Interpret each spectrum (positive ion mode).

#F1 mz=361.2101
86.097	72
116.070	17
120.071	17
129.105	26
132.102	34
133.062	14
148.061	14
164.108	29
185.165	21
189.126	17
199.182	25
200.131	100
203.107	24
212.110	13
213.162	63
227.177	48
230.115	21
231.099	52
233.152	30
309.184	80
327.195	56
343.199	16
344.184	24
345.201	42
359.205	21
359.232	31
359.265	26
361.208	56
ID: Tentative composition C15H29N4O6+. This scan alone may not settle the call. Retention time: 114 s.
Peak assignments: 86.097 = C5H12N+; 129.105 = C6H13N2O+; 132.102 = C6H14NO2+; 133.062 = C4H9N2O3+; 148.061 = C5H10NO4+; 164.108 = C10H14NO+ (loss of C5H15N3O5); 185.165 = C10H21N2O+ (loss of C5H8N2O5); 189.126 = C8H17N2O3+ (loss of C7H12N2O3); 199.182 = C11H23N2O+ (loss of C4H6N2O5); 200.131 = C10H18NO3+ (loss of C5H11N3O3); 203.107 = C13H15O2+ (loss of C2H14N4O4); 212.110 = C14H14NO+ (loss of CH15N3O5); 213.162 = C11H21N2O2+ (loss of C4H8N2O4); 227.177 = C12H23N2O2+ (loss of C3H6N2O4); 230.115 = C9H16N3O4+ (loss of C6H13NO2); 231.099 = C9H15N2O5+ (loss of C6H14N2O); 233.152 = C10H21N2O4+ (loss of C5H8N2O2); 343.199 = C15H27N4O5+ (loss of H2O); 344.184 = C15H26N3O6+ (loss of NH3); 361.208 = C15H29N4O6+ (precursor)

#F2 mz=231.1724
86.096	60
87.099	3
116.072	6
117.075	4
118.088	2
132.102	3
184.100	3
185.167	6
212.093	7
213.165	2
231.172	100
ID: Ion C11H23N2O3+, likely [M+H]+ of C11H22N2O3; structure open. Class: Carboxylic acids and derivatives. Retention time: 114 s.
Structure candidates for C11H22N2O3 [M+H]+, most likely first: CCCCNCC(=O)NC(C(=O)O)C(C)C 30%; Leucylvaline, CC(C)CC(N)C(=O)NC(C(=O)O)C(C)C 12%; H-Ile-Val-OH, CCC(C)C(N)C(=O)NC(C(=O)O)C(C)C 7%; Valylleucine, CC(C)CC(NC(=O)C(N)C(C)C)C(=O)O 4%; none of these 47%
Peak assignments: 86.096 = C5H12N+ (loss of C6H11NO3); 116.072 = C5H10NO2+ (loss of C6H13NO); 132.102 = C6H14NO2+ (loss of C5H9NO); 185.167 = C10H21N2O+ (loss of CH2O2); 231.172 = C11H23N2O3+ (precursor)

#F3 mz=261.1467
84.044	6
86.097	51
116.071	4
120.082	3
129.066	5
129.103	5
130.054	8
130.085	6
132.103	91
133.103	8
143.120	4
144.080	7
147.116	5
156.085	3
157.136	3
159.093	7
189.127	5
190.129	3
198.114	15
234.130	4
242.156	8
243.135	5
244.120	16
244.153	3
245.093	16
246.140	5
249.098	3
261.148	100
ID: [M+H]+ of C11H20N2O5; a weak lead is gamma-Glutamylleucine, CC(C)CC(NC(=O)CCC(N)C(=O)O)C(=O)O or something close to it. Class: Carboxylic acids and derivatives. Retention time: 115 s.
Structure candidates for C11H20N2O5 [M+H]+, most likely first: gamma-Glutamylleucine, CC(C)CC(NC(=O)CCC(N)C(=O)O)C(=O)O 53%; gamma-Glu-Ile, CCC(C)C(NC(=O)CCC(N)C(=O)O)C(=O)O 14%; none of these 33%
Peak assignments: 84.044 = C4H6NO+ (loss of C7H15NO4); 86.097 = C5H12N+ (loss of C6H9NO5); 116.071 = C5H10NO2+ (loss of C6H11NO3); 129.066 = C5H9N2O2+ (loss of C6H12O3); 129.103 = C6H13N2O+ (loss of C5H8O4); 130.085 = C6H12NO2+ (loss of C5H9NO3); 132.103 = C6H14NO2+ (loss of C5H7NO3); 133.103 = C10H13+ (loss of CH8N2O5); 159.093 = C10H11N2+ (loss of CH10O5); 189.127 = C8H17N2O3+ (loss of C3H4O2); 198.114 = C10H16NO3+ (loss of CH5NO2); 243.135 = C11H19N2O4+ (loss of H2O); 244.120 = C11H18NO5+ (loss of NH3); 261.148 = C11H21N2O5+ (precursor)

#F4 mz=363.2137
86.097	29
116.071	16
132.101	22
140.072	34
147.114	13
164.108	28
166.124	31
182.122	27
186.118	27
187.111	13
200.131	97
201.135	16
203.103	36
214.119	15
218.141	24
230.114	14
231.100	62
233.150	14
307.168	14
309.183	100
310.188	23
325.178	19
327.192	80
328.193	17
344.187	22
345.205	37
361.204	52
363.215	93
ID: Tentative composition C16H31N2O7+. This scan alone may not settle the call. Retention time: 116 s.
Peak assignments: 86.097 = C5H12N+; 116.071 = C5H10NO2+; 132.101 = C6H14NO2+; 140.072 = C7H10NO2+; 147.114 = C6H15N2O2+; 164.108 = C10H14NO+ (loss of C6H17NO6); 166.124 = C10H16NO+ (loss of C6H15NO6); 187.111 = C8H15N2O3+ (loss of C8H16O4); 200.131 = C10H18NO3+ (loss of C6H13NO4); 203.103 = C8H15N2O4+ (loss of C8H16O3); 218.141 = C10H20NO4+ (loss of C6H11NO3); 231.100 = C9H15N2O5+ (loss of C7H16O2); 233.150 = C10H21N2O4+ (loss of C6H10O3); 309.183 = C16H25N2O4+ (loss of 3 H2O); 327.192 = C16H27N2O5+ (loss of 2 H2O); 345.205 = C16H29N2O6+ (loss of H2O); 363.215 = C16H31N2O7+ (precursor)

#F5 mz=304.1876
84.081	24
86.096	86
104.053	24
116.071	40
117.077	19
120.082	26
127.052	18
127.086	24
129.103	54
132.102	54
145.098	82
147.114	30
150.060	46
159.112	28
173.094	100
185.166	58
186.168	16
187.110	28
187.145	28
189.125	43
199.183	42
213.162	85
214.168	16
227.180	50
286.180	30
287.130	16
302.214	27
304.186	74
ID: Ion C13H26N3O5+, likely [M+H]+ of C13H25N3O5; structure open. Retention time: 116 s.
Peak assignments: 84.081 = C5H10N+; 86.096 = C5H12N+; 116.071 = C5H10NO2+ (loss of C8H16N2O3); 120.082 = C8H10N+ (loss of C5H16N2O5); 127.052 = C5H7N2O2+ (loss of C8H19NO3); 127.086 = C6H11N2O+ (loss of C7H15NO4); 129.103 = C6H13N2O+ (loss of C7H13NO4); 132.102 = C6H14NO2+ (loss of C7H12N2O3); 145.098 = C6H13N2O2+ (loss of C7H13NO3); 147.114 = C6H15N2O2+ (loss of C7H11NO3); 173.094 = C7H13N2O3+ (loss of C6H13NO2); 185.166 = C10H21N2O+ (loss of C3H5NO4); 187.110 = C8H15N2O3+ (loss of C5H11NO2); 187.145 = C9H19N2O2+ (loss of C4H7NO3); 189.125 = C8H17N2O3+ (loss of C5H9NO2); 199.183 = C11H23N2O+ (loss of C2H3NO4); 213.162 = C11H21N2O2+ (loss of C2H5NO3); 227.180 = C12H23N2O2+ (loss of CH3NO3); 286.180 = C13H24N3O4+ (loss of H2O); 304.186 = C13H26N3O5+ (precursor)

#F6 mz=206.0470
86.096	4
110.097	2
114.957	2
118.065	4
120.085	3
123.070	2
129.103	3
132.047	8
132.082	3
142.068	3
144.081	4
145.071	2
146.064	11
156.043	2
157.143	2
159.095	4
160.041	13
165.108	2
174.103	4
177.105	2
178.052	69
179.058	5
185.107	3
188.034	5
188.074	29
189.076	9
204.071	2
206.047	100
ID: Likely xanthurenic acid, O=C(O)c1cc(O)c2cccc(O)c2n1 (C10H7NO4, [M+H]+). Retention time: 117 s.
Structure candidates for C10H7NO4 [M+H]+, most likely first: xanthurenic acid, O=C(O)c1cc(O)c2cccc(O)c2n1 72%; none of these 28%
Peak assignments: 118.065 = C8H8N+ (loss of C2O4); 132.047 = C8H6NO+ (loss of C2H2O3); 160.041 = C9H6NO2+ (loss of CH2O2); 178.052 = C9H8NO3+ (loss of CO); 188.034 = C10H6NO3+ (loss of H2O); 206.047 = C10H8NO4+ (precursor)

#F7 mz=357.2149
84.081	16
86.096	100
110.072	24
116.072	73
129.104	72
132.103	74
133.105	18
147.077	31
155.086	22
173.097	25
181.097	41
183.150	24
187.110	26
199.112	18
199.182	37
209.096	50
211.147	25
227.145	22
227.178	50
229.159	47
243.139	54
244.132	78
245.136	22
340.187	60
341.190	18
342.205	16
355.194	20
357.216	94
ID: Ion C16H29N4O5+, likely [M+H]+ of C16H28N4O5; structure open. This scan alone may not settle the call. Retention time: 118 s.
Peak assignments: 84.081 = C5H10N+; 86.096 = C5H12N+; 110.072 = C5H8N3+; 116.072 = C5H10NO2+; 129.104 = C6H13N2O+; 132.103 = C6H14NO2+; 147.077 = C5H11N2O3+; 155.086 = C12H11+; 173.097 = C12H13O+ (loss of C4H16N4O4); 181.097 = C9H13N2O2+ (loss of C7H16N2O3); 183.150 = C10H19N2O+ (loss of C6H10N2O4); 187.110 = C8H15N2O3+ (loss of C8H14N2O2); 199.112 = C14H15O+ (loss of C2H14N4O4); 199.182 = C11H23N2O+ (loss of C5H6N2O4); 211.147 = C11H19N2O2+ (loss of C5H10N2O3); 227.178 = C12H23N2O2+ (loss of C4H6N2O3); 244.132 = C10H18N3O4+ (loss of C6H11NO); 340.187 = C16H26N3O5+ (loss of NH3); 357.216 = C16H29N4O5+ (precursor)

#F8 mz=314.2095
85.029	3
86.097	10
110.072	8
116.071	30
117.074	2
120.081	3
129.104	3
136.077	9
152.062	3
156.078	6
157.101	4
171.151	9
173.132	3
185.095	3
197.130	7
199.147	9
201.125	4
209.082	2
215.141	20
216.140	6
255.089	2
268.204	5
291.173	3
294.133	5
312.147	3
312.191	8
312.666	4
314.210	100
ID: Tentative composition C15H28N3O4+. This scan alone may not settle the call. Retention time: 119 s.
Peak assignments: 85.029 = C4H5O2+; 86.097 = C5H12N+; 110.072 = C5H8N3+; 116.071 = C5H10NO2+ (loss of C10H18N2O2); 120.081 = C8H10N+ (loss of C7H18N2O4); 129.104 = C6H13N2O+ (loss of C9H15NO3); 136.077 = C8H10NO+ (loss of C7H18N2O3); 156.078 = C6H10N3O2+ (loss of C9H18O2); 157.101 = C12H13+ (loss of C3H15N3O4); 171.151 = C9H19N2O+ (loss of C6H9NO3); 173.132 = C8H17N2O2+ (loss of C7H11NO2); 185.095 = C8H13N2O3+ (loss of C7H15NO); 197.130 = C10H17N2O2+ (loss of C5H11NO2); 199.147 = C10H19N2O2+ (loss of C5H9NO2); 201.125 = C9H17N2O3+ (loss of C6H11NO); 215.141 = C10H19N2O3+ (loss of C5H9NO); 216.140 = C14H18NO+ (loss of CH10N2O3); 268.204 = C14H26N3O2+ (loss of CH2O2); 314.210 = C15H28N3O4+ (precursor)

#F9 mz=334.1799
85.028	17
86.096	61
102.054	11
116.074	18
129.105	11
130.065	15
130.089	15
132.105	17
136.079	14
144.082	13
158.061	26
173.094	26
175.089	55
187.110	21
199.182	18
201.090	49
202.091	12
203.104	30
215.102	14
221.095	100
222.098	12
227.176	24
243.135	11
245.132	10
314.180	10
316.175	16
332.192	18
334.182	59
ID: Ion C17H24N3O4+, likely [M+H]+ of C17H23N3O4; structure open. This scan alone may not settle the call. Retention time: 119 s.
Peak assignments: 85.028 = C4H5O2+; 86.096 = C5H12N+; 129.105 = C6H13N2O+; 130.065 = C9H8N+; 130.089 = C6H12NO2+; 132.105 = C6H14NO2+; 136.079 = C8H10NO+ (loss of C9H14N2O3); 144.082 = C10H10N+ (loss of C7H14N2O4); 158.061 = C10H8NO+ (loss of C7H16N2O3); 173.094 = C7H13N2O3+ (loss of C10H11NO); 175.089 = C10H11N2O+ (loss of C7H13NO3); 187.110 = C8H15N2O3+ (loss of C9H9NO); 201.090 = C8H13N2O4+ (loss of C9H11N); 203.104 = C8H15N2O4+ (loss of C9H9N); 243.135 = C11H19N2O4+ (loss of C6H5N); 245.132 = C14H17N2O2+ (loss of C3H7NO2); 334.182 = C17H24N3O4+ (precursor)

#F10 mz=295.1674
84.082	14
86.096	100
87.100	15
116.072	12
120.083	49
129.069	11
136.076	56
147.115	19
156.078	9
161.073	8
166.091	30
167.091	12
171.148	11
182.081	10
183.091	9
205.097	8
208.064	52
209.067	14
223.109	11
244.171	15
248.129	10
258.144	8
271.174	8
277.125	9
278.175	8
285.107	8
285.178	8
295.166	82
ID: [M+H]+ of C15H22N2O4; a weak lead is H-Leu-Tyr-OH, CC(C)CC(N)C(=O)NC(Cc1ccc(O)cc1)C(=O)O or something close to it. Retention time: 119 s.
Peak assignments: 84.082 = C5H10N+; 86.096 = C5H12N+; 116.072 = C5H10NO2+ (loss of C10H13NO2); 120.083 = C8H10N+ (loss of C7H13NO4); 136.076 = C8H10NO+ (loss of C7H13NO3); 147.115 = C6H15N2O2+ (loss of C9H8O2); 161.073 = C9H9N2O+ (loss of C6H14O3); 182.081 = C9H12NO3+ (loss of C6H11NO); 205.097 = C11H13N2O2+ (loss of C4H10O2); 208.064 = C10H10NO4+ (loss of C5H13N); 223.109 = C11H15N2O3+ (loss of C4H8O); 248.129 = C14H18NO3+ (loss of CH5NO); 295.166 = C15H23N2O4+ (precursor)

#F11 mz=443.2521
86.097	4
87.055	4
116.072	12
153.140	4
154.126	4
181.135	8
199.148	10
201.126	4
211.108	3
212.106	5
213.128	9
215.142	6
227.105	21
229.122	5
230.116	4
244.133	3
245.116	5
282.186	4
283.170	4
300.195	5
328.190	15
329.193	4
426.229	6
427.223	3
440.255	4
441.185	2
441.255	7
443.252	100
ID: Ion C20H35N4O7+, likely [M+H]+ of C20H34N4O7; structure open. Retention time: 121 s.
Peak assignments: 86.097 = C5H12N+; 87.055 = C3H7N2O+; 116.072 = C5H10NO2+; 153.140 = C9H17N2+; 181.135 = C10H17N2O+; 201.126 = C9H17N2O3+; 212.106 = C9H14N3O3+; 213.128 = C15H17O+; 215.142 = C10H19N2O3+; 227.105 = C10H15N2O4+; 230.116 = C9H16N3O4+; 244.133 = C10H18N3O4+ (loss of C10H17NO3); 245.116 = C10H17N2O5+ (loss of C10H18N2O2); 300.195 = C14H26N3O4+ (loss of C6H9NO3); 328.190 = C15H26N3O5+ (loss of C5H9NO2); 426.229 = C20H32N3O7+ (loss of NH3); 427.223 = C19H31N4O7+ (loss of CH4); 443.252 = C20H35N4O7+ (precursor)

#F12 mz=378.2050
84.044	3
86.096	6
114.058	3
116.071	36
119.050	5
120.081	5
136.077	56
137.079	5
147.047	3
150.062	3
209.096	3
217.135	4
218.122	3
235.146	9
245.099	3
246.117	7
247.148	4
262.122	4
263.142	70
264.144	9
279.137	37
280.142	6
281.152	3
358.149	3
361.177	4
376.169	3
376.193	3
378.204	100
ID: [M+H]+ of C19H27N3O5; a weak lead is Val-Tyr-Pro, CC(C)C(N)C(=O)NC(Cc1ccc(O)cc1)C(=O)N1CCCC1C(=O)O or something close to it. Retention time: 122 s.
Structure candidates for C19H27N3O5 [M+H]+, most likely first: Val-Tyr-Pro, CC(C)C(N)C(=O)NC(Cc1ccc(O)cc1)C(=O)N1CCCC1C(=O)O 13%; NCCCCC(=O)NC(Cc1ccc(O)cc1)C(=O)N1CCCC1C(=O)O (in silico) 11%; Tyr-Val-Pro, CC(C)C(NC(=O)C(N)Cc1ccc(O)cc1)C(=O)N1CCCC1C(=O)O 7%; none of these 69%
Peak assignments: 84.044 = C4H6NO+; 86.096 = C5H12N+; 116.071 = C5H10NO2+; 119.050 = C8H7O+; 120.081 = C8H10N+; 136.077 = C8H10NO+; 147.047 = C9H7O2+; 217.135 = C13H17N2O+ (loss of C6H11NO4); 218.122 = C13H16NO2+ (loss of C6H12N2O3); 235.146 = C13H19N2O2+ (loss of C6H9NO3); 247.148 = C14H19N2O2+ (loss of C5H9NO3); 263.142 = C14H19N2O3+ (loss of C5H9NO2); 279.137 = C14H19N2O4+ (loss of C5H9NO); 281.152 = C14H21N2O4+ (loss of C5H7NO); 361.177 = C19H25N2O5+ (loss of NH3); 378.204 = C19H28N3O5+ (precursor)

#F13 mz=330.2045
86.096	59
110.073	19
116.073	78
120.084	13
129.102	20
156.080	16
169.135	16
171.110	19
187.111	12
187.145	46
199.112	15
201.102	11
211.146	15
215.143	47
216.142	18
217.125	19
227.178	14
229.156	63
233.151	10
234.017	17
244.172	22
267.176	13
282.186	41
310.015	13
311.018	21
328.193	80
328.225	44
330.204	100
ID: Tentative composition C15H28N3O5+. This scan alone may not settle the call. Retention time: 124 s.
Structure candidates for C15H27N3O5 [M+H]+, most likely first: Thr-Ile-Pro, CCC(C)C(NC(=O)C(N)C(C)O)C(=O)N1CCCC1C(=O)O 7%; Ile-Thr-Pro, CCC(C)C(N)C(=O)NC(C(=O)N1CCCC1C(=O)O)C(C)O 6%; Leu-Thr-Pro, CC(C)CC(N)C(=O)NC(C(=O)N1CCCC1C(=O)O)C(C)O 6%; Thr-Leu-Pro, CC(C)CC(NC(=O)C(N)C(C)O)C(=O)N1CCCC1C(=O)O 6%; none of these 75%
Peak assignments: 86.096 = C5H12N+; 110.073 = C5H8N3+; 116.073 = C5H10NO2+; 129.102 = C6H13N2O+; 169.135 = C9H17N2O+ (loss of C6H11NO4); 187.145 = C9H19N2O2+ (loss of C6H9NO3); 211.146 = C11H19N2O2+ (loss of C4H9NO3); 216.142 = C14H18NO+ (loss of CH10N2O4); 217.125 = C14H17O2+ (loss of CH11N3O3); 227.178 = C12H23N2O2+ (loss of C3H5NO3); 229.156 = C11H21N2O3+ (loss of C4H7NO2); 233.151 = C10H21N2O4+ (loss of C5H7NO); 282.186 = C14H24N3O3+ (loss of CH4O2); 330.204 = C15H28N3O5+ (precursor)

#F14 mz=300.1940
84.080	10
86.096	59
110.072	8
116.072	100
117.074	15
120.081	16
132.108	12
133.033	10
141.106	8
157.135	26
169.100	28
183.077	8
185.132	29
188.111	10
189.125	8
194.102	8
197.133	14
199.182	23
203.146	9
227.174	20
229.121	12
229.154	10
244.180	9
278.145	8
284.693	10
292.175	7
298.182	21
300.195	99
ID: Tentative composition C14H26N3O4+. Retention time: 125 s.
Structure candidates for C14H25N3O4 [M+H]+, most likely first: Leu-Ala-Pro, CC(C)CC(N)C(=O)NC(C)C(=O)N1CCCC1C(=O)O 20%; Ala-Leu-Pro, CC(C)CC(NC(=O)C(C)N)C(=O)N1CCCC1C(=O)O 12%; Ile-Ala-Pro, CCC(C)C(N)C(=O)NC(C)C(=O)N1CCCC1C(=O)O 8%; Ala-Ile-Pro, CCC(C)C(NC(=O)C(C)N)C(=O)N1CCCC1C(=O)O 8%; none of these 52%
Peak assignments: 84.080 = C5H10N+; 86.096 = C5H12N+; 110.072 = C5H8N3+ (loss of C9H18O4); 116.072 = C5H10NO2+ (loss of C9H16N2O2); 120.081 = C8H10N+ (loss of C6H16N2O4); 157.135 = C8H17N2O+ (loss of C6H9NO3); 169.100 = C8H13N2O2+ (loss of C6H13NO2); 183.077 = C8H11N2O3+ (loss of C6H15NO); 185.132 = C9H17N2O2+ (loss of C5H9NO2); 189.125 = C8H17N2O3+ (loss of C6H9NO); 199.182 = C11H23N2O+ (loss of C3H3NO3); 229.121 = C10H17N2O4+ (loss of C4H9N); 300.195 = C14H26N3O4+ (precursor)

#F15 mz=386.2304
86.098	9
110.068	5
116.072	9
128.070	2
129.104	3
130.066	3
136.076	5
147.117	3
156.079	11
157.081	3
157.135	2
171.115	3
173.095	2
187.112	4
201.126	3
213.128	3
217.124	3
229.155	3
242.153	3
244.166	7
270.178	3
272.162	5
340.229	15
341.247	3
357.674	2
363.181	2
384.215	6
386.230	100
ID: Tentative composition C18H32N3O6+. This scan alone may not settle the call. Retention time: 126 s.
Peak assignments: 86.098 = C5H12N+; 116.072 = C5H10NO2+; 128.070 = C6H10NO2+; 129.104 = C6H13N2O+; 130.066 = C9H8N+; 136.076 = C8H10NO+; 147.117 = C11H15+; 156.079 = C6H10N3O2+; 157.135 = C8H17N2O+; 171.115 = C8H15N2O2+; 173.095 = C7H13N2O3+; 187.112 = C13H15O+ (loss of C5H17N3O5); 201.126 = C9H17N2O3+ (loss of C9H15NO3); 213.128 = C15H17O+ (loss of C3H15N3O5); 229.155 = C11H21N2O3+ (loss of C7H11NO3); 242.153 = C11H20N3O3+ (loss of C7H12O3); 244.166 = C11H22N3O3+ (loss of C7H10O3); 272.162 = C12H22N3O4+ (loss of C6H10O2); 340.229 = C17H30N3O4+ (loss of CH2O2); 386.230 = C18H32N3O6+ (precursor)

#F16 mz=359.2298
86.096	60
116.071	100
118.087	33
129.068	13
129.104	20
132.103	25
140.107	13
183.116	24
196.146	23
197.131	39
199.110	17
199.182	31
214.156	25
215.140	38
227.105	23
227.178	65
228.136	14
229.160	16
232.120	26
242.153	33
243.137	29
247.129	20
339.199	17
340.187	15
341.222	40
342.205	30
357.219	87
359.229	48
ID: Ion C16H31N4O5+, likely [M+H]+ of C16H30N4O5; structure open. Retention time: 127 s.
Peak assignments: 86.096 = C5H12N+; 116.071 = C5H10NO2+; 118.087 = C5H12NO2+; 129.068 = C5H9N2O2+; 129.104 = C6H13N2O+; 132.103 = C6H14NO2+; 140.107 = C8H14NO+; 183.116 = C9H15N2O2+ (loss of C7H16N2O3); 196.146 = C10H18N3O+ (loss of C6H13NO4); 197.131 = C10H17N2O2+ (loss of C6H14N2O3); 199.110 = C9H15N2O3+ (loss of C7H16N2O2); 199.182 = C11H23N2O+ (loss of C5H8N2O4); 214.156 = C10H20N3O2+ (loss of C6H11NO3); 215.140 = C10H19N2O3+ (loss of C6H12N2O2); 227.105 = C10H15N2O4+ (loss of C6H16N2O); 227.178 = C12H23N2O2+ (loss of C4H8N2O3); 228.136 = C10H18N3O3+ (loss of C6H13NO2); 232.120 = C10H18NO5+ (loss of C6H13N3); 242.153 = C11H20N3O3+ (loss of C5H11NO2); 243.137 = C11H19N2O4+ (loss of C5H12N2O); 247.129 = C10H19N2O5+ (loss of C6H12N2); 341.222 = C16H29N4O4+ (loss of H2O); 342.205 = C16H28N3O5+ (loss of NH3); 359.229 = C16H31N4O5+ (precursor)

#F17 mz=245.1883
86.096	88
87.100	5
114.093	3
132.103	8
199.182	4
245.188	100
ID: Tentative composition C12H25N2O3+. Retention time: 129 s.
Structure candidates for C12H24N2O3 [M+H]+, most likely first: Leucylleucine, CC(C)CC(N)C(=O)NC(CC(C)C)C(=O)O 14%; H-Leu-Ile-OH, CCC(C)C(NC(=O)C(N)CC(C)C)C(=O)O 7%; none of these 79%
Peak assignments: 86.096 = C5H12N+ (loss of C7H13NO3); 132.103 = C6H14NO2+ (loss of C6H11NO); 199.182 = C11H23N2O+ (loss of CH2O2); 245.188 = C12H25N2O3+ (precursor)

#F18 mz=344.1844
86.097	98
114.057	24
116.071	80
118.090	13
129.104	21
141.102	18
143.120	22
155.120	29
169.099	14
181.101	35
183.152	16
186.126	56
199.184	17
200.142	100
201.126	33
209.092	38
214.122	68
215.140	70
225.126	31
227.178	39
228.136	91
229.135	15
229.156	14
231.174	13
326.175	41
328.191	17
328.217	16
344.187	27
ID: Tentative composition C15H26N3O6+. This scan alone may not settle the call. Retention time: 129 s.
Peak assignments: 86.097 = C5H12N+; 114.057 = C5H8NO2+; 116.071 = C5H10NO2+; 129.104 = C6H13N2O+; 141.102 = C7H13N2O+; 143.120 = C7H15N2O+; 155.120 = C8H15N2O+ (loss of C7H11NO5); 169.099 = C8H13N2O2+ (loss of C7H13NO4); 181.101 = C14H13+ (loss of CH13N3O6); 183.152 = C10H19N2O+ (loss of C5H7NO5); 186.126 = C8H16N3O2+ (loss of C7H10O4); 199.184 = C11H23N2O+ (loss of C4H3NO5); 200.142 = C9H18N3O2+ (loss of C6H8O4); 201.126 = C9H17N2O3+ (loss of C6H9NO3); 215.140 = C10H19N2O3+ (loss of C5H7NO3); 225.126 = C11H17N2O3+ (loss of C4H9NO3); 227.178 = C12H23N2O2+ (loss of C3H3NO4); 228.136 = C10H18N3O3+ (loss of C5H8O3); 229.135 = C14H17N2O+ (loss of CH9NO5); 229.156 = C11H21N2O3+ (loss of C4H5NO3); 231.174 = C11H23N2O3+ (loss of C4H3NO3); 326.175 = C15H24N3O5+ (loss of H2O); 344.187 = C15H26N3O6+ (precursor)

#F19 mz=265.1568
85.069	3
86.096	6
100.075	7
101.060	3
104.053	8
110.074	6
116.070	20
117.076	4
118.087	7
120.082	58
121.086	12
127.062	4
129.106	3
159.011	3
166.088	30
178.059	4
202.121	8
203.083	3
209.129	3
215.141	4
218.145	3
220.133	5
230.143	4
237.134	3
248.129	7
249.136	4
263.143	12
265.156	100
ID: Tentative composition C14H21N2O3+. Class: Carboxylic acids and derivatives. Retention time: 131 s.
Structure candidates for C14H20N2O3 [M+H]+, most likely first: 2-(5-aminopentanoylamino)-3-phenylpropanoic acid, NCCCCC(=O)NC(Cc1ccccc1)C(=O)O 38%; 2-(4-aminopentanoylamino)-3-phenylpropanoic acid, CC(N)CCC(=O)NC(Cc1ccccc1)C(=O)O 3%; none of these 59%
Peak assignments: 86.096 = C5H12N+ (loss of C9H9NO3); 100.075 = C5H10NO+ (loss of C9H11NO2); 101.060 = C5H9O2+ (loss of C9H12N2O); 116.070 = C5H10NO2+ (loss of C9H11NO); 118.087 = C5H12NO2+ (loss of C9H9NO); 120.082 = C8H10N+ (loss of C6H11NO3); 166.088 = C9H12NO2+ (loss of C5H9NO); 203.083 = C11H11N2O2+ (loss of C3H10O); 209.129 = C11H17N2O2+ (loss of C3H4O); 215.141 = C10H19N2O3+ (loss of C4H2); 220.133 = C13H18NO2+ (loss of CH3NO); 248.129 = C14H18NO3+ (loss of NH3); 265.156 = C14H21N2O3+ (precursor)

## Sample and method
Species: Mus musculus
Instrument: maXis
Preparation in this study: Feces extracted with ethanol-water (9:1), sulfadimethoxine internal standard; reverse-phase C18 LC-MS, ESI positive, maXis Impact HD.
Health: NASH, HCC, CD8KO
Method: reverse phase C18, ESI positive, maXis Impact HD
Antibiotics: none
Genotype: Cd8a knockout
Material: feces
Strain: C57Bl/6
Time: 11 months
Extract: ethanol-water (9:1)
Treatment: high-fat diet
Dataset: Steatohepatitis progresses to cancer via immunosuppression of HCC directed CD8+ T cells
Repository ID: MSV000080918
